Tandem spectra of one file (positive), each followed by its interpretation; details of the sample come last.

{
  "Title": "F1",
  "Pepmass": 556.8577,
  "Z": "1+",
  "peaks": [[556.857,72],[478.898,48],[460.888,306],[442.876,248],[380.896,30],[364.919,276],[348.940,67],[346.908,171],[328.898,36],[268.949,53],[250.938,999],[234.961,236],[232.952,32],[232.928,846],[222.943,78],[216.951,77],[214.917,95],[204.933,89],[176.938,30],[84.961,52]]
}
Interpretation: Likely inorganic or metal-containing ion. RT 96 s.

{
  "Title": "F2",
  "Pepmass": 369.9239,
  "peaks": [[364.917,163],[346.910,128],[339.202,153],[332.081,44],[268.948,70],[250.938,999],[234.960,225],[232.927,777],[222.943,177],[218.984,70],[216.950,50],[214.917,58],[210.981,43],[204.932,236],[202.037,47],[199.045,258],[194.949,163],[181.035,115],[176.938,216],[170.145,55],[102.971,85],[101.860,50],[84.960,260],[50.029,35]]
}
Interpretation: Likely inorganic or metal-containing ion. RT 96 s.

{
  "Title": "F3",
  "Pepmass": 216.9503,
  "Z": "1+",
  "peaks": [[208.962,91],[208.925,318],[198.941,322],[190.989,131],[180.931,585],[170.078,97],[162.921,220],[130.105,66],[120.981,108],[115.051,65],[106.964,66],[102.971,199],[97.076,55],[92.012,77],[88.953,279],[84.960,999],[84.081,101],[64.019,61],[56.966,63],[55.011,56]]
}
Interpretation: Likely inorganic or metal-containing ion. RT 97 s.

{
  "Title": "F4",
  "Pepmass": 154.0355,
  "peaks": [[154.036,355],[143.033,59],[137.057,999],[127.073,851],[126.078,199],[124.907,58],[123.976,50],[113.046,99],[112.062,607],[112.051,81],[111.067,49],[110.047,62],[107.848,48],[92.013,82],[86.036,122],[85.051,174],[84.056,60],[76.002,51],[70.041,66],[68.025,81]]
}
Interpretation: Formula: undetermined. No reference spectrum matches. RT 92 s.

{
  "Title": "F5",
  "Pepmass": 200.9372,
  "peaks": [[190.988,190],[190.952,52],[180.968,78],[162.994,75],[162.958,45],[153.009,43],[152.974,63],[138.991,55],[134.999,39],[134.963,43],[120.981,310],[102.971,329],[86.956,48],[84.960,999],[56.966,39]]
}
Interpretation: Likely inorganic or metal-containing ion. RT 95 s.

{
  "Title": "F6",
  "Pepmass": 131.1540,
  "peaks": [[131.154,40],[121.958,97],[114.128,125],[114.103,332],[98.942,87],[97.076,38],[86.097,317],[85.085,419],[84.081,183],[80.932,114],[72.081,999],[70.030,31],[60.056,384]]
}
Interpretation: C7H19N2+; most likely C7H18N2 as [M+H]+. No structure assigned. Likely class: Organonitrogen compounds. RT 99 s.
Assigned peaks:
  m/z 72.081 C4H10N+ (C3H9N lost)
  m/z 86.097 C5H12N+ (C2H7N lost)
  m/z 114.128 C7H16N+ (NH3 lost)
  m/z 131.154 precursor

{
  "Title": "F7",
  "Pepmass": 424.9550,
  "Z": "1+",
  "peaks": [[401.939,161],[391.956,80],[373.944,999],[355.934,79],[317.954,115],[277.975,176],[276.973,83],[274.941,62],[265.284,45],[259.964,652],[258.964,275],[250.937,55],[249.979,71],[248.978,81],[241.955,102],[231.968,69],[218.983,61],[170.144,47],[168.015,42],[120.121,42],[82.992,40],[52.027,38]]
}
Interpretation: Likely inorganic or metal-containing ion. RT 97 s.

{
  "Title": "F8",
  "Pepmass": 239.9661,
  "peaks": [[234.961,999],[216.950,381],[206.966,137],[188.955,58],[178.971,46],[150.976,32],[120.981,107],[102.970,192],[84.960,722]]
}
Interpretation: Likely inorganic or metal-containing ion. RT 95 s.

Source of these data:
Acquired on: Q Exactive
Material: sewage sludge
Method: iterative inclusion list acquisition
Title: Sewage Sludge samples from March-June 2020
